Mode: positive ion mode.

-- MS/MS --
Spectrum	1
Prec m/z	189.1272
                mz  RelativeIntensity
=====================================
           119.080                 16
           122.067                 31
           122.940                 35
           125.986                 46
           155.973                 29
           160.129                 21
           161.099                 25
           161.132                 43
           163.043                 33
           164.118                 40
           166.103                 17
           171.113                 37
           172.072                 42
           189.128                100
Ion formula C13H17O+; adduct and structure open. This scan alone may not settle the call. Some main peaks are unassigned, so the spectrum may be mixed. It comes off at 3.7 min.

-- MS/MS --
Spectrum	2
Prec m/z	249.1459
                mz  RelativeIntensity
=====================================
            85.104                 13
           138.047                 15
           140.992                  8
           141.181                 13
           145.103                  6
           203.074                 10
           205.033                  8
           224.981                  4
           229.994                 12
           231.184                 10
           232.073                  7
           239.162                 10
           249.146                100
Ion formula probably C13H22NaO3+. Another ion of the same compound would help confirm this. It comes off at 3.7 min.

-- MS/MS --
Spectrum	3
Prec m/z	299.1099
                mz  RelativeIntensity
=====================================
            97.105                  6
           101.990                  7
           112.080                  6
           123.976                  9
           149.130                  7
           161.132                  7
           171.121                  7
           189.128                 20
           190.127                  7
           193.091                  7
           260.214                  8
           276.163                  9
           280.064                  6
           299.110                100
Ion formula probably C12H20NaO7+. This scan alone may not settle the call. It comes off at 3.7 min.

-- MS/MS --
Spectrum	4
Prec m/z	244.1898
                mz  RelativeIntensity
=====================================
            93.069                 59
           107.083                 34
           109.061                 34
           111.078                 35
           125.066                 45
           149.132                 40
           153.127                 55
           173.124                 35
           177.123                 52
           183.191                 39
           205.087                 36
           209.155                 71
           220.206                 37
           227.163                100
Ion formula probably C13H26NO3+. Some main peaks are unassigned, so the spectrum may be mixed. It comes off at 3.7 min.

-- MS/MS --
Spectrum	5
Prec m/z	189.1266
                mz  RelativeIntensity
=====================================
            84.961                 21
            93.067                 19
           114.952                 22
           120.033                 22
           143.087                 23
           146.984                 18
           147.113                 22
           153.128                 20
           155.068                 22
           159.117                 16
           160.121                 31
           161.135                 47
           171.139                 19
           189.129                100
Precursor loses CH2O to 159.117. By mass alone: 159.117 C12H15+, 143.087 C11H11+. It comes off at 3.7 min.

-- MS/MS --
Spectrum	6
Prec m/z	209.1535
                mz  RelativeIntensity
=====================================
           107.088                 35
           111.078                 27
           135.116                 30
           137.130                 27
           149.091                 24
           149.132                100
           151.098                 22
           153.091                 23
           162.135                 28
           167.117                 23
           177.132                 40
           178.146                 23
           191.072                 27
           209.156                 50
Precursor loses C4H8 to 153.091, C2H4O2 to 149.132. It comes off at 3.8 min.

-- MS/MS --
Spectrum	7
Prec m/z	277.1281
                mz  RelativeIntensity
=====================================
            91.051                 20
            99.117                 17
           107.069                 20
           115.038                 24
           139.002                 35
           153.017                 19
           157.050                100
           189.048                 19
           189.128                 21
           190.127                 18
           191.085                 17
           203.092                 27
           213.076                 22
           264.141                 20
[M+H]+ of C12H20O7; best candidate, uncertain: Triethyl citrate, CCOC(=O)CC(O)(CC(=O)OCC)C(=O)OCC. It comes off at 3.8 min.

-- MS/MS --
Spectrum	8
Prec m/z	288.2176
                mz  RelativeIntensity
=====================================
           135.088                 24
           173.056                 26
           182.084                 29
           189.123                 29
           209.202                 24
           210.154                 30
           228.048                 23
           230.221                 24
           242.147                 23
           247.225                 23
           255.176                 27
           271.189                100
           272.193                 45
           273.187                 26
Ion formula probably C15H30NO4+. Some main peaks are unassigned, so the spectrum may be mixed. It comes off at 3.8 min.

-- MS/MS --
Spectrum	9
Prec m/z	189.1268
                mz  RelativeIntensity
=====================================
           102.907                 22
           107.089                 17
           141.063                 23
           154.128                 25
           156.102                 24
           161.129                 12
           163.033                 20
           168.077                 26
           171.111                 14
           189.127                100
Ion formula C13H17O+; adduct and structure open. This scan alone may not settle the call. Some main peaks are unassigned, so the spectrum may be mixed. It comes off at 3.8 min.

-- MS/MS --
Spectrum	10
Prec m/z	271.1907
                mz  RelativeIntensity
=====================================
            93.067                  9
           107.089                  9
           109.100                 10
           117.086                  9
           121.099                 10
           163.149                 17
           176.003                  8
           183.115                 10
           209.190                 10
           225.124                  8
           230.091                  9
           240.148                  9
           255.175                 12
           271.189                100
Ion formula probably C15H27O4+. It comes off at 3.8 min.

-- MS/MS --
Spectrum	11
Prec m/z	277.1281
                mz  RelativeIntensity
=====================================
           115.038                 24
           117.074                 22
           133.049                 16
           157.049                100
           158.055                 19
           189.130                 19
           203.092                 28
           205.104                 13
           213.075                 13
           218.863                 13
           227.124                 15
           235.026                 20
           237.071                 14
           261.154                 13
[M+H]+ of C12H20O7; best candidate, uncertain: Triethyl citrate, CCOC(=O)CC(O)(CC(=O)OCC)C(=O)OCC. It comes off at 3.8 min.

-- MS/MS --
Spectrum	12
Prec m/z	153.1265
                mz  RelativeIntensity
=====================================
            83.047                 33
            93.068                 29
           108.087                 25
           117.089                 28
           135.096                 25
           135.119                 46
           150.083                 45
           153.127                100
Ion formula probably C10H17O+. May be an in-source fragment. It comes off at 3.8 min.

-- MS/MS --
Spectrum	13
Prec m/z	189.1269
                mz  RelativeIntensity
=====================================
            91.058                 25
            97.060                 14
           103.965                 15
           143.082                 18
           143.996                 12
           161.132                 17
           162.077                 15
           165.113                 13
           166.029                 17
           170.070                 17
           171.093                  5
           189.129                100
Precursor loses CO to 161.132. By mass alone: 161.132 C12H17+. It comes off at 3.8 min.

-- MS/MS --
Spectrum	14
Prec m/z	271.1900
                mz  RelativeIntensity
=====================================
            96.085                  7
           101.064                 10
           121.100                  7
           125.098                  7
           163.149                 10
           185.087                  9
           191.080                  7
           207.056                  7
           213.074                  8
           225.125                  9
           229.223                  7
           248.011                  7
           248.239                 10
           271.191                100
[M+H]+ of C15H26O4, probably Ethylene brassylate, O=C1CCCCCCCCCCCC(=O)OCCO1. It comes off at 3.8 min.

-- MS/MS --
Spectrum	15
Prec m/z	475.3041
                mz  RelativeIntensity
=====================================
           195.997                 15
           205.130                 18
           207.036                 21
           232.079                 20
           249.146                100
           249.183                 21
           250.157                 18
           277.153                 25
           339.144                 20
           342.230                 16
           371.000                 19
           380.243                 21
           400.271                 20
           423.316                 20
Ion formula probably C26H44NaO6+. Another ion of the same compound would help confirm this. Some main peaks are unassigned, so the spectrum may be mixed. It comes off at 3.9 min.

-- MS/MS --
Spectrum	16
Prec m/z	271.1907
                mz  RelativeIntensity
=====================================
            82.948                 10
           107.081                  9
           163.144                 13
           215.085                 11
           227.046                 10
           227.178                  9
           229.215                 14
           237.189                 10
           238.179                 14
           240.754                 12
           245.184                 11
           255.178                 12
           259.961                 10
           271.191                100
Ion formula probably C15H27O4+. It comes off at 3.9 min.

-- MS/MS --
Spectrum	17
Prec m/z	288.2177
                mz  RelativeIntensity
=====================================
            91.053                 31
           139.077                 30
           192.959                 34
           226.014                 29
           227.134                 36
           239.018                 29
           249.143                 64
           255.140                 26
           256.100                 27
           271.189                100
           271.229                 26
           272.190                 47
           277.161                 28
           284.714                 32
Ion formula probably C15H30NO4+. Some main peaks are unassigned, so the spectrum may be mixed. It comes off at 3.9 min.

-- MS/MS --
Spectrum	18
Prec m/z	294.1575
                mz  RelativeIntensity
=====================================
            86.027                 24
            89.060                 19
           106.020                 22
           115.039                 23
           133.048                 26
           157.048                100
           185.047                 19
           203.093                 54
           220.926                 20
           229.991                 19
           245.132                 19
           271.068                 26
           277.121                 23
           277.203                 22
Precursor loses C3H9NO2 to 203.093. By mass alone: 115.039 C5H7O3+, 89.060 C4H9O2+. Commonly read as 89.060 (polyethylene glycol unit), though other structures fit. It comes off at 3.9 min.

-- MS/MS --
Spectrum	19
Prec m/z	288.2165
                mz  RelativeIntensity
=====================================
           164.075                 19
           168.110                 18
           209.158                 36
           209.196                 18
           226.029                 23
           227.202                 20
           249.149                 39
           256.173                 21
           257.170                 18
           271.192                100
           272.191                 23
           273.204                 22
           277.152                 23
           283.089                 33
Ion formula probably C15H30NO4+. Some main peaks are unassigned, so the spectrum may be mixed. It comes off at 3.9 min.

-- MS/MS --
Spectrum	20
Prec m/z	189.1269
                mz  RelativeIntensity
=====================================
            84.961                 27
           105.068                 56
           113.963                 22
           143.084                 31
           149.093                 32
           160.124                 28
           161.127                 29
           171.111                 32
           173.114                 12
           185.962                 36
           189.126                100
Ion formula probably C11H18NaO+. Another ion of the same compound would help confirm this. It comes off at 3.9 min.

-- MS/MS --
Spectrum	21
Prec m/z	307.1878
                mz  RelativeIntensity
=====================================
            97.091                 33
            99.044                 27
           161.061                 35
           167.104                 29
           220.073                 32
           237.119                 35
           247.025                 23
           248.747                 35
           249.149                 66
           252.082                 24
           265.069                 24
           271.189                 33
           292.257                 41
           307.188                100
Ion formula probably C16H28NaO4+. Another ion of the same compound would help confirm this. It comes off at 4.0 min.

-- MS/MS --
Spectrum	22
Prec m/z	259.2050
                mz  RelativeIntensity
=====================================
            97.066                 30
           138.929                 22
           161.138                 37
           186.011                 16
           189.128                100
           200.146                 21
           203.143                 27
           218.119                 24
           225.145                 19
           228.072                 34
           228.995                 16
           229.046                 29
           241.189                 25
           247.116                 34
Ion formula probably C18H27O+. Some main peaks are unassigned, so the spectrum may be mixed. It comes off at 4.1 min.

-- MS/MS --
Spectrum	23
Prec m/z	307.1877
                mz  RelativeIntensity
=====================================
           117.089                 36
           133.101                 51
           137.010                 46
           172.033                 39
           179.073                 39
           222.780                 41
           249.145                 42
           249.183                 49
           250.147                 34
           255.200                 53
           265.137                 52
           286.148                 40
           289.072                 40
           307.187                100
Ion formula probably C16H28NaO4+. Another ion of the same compound would help confirm this. Some main peaks are unassigned, so the spectrum may be mixed. It comes off at 4.1 min.

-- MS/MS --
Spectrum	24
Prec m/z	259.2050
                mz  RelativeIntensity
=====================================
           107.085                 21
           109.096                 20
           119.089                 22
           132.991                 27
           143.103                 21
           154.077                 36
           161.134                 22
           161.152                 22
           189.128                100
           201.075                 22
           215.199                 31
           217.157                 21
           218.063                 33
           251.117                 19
Ion formula probably C18H27O+. This scan alone may not settle the call. Some main peaks are unassigned, so the spectrum may be mixed. It comes off at 4.1 min.

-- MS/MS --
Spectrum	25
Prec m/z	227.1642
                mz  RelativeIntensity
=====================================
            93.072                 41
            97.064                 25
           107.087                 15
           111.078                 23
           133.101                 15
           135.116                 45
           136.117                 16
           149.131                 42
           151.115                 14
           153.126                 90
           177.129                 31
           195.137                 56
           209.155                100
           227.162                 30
Ion formula C13H23O3+; adduct and structure open. This scan alone may not settle the call. Some main peaks are unassigned, so the spectrum may be mixed. It comes off at 4.2 min.

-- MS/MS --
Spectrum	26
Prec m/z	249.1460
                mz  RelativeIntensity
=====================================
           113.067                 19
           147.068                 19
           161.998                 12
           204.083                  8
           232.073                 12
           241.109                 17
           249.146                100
Ion formula C13H22NaO3+; adduct and structure open. Another ion of the same compound would help confirm this. It comes off at 4.2 min.

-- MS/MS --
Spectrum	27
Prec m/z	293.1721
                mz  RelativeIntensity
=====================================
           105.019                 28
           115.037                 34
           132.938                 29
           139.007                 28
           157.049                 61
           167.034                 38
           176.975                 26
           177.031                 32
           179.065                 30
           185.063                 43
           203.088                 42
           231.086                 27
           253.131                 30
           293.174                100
Ion formula probably C15H26NaO4+. Another ion of the same compound would help confirm this. Some main peaks are unassigned, so the spectrum may be mixed. It comes off at 4.3 min.

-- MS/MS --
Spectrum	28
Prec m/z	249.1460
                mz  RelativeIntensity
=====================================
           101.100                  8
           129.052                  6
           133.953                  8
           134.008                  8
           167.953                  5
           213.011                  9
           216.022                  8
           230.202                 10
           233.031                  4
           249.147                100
Ion formula probably C13H22NaO3+. Another ion of the same compound would help confirm this. It comes off at 4.3 min.

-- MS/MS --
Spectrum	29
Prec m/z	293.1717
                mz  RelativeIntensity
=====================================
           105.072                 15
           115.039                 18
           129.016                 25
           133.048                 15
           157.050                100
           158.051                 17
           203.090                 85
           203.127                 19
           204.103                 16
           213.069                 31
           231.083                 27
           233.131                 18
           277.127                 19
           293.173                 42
Ion formula probably C12H25N2O6+. (p = 0.54). It comes off at 4.3 min.
Peaks: 115.039 C5H7O3+; 133.048 C5H9O4+; 157.050 C7H9O4+; 203.090 C9H15O5+; 203.127 C10H19O4+; 204.103 C12H14NO2+; 293.173 precursor

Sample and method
Organism listed for the study: Homo sapiens
Acquired on: maXis
This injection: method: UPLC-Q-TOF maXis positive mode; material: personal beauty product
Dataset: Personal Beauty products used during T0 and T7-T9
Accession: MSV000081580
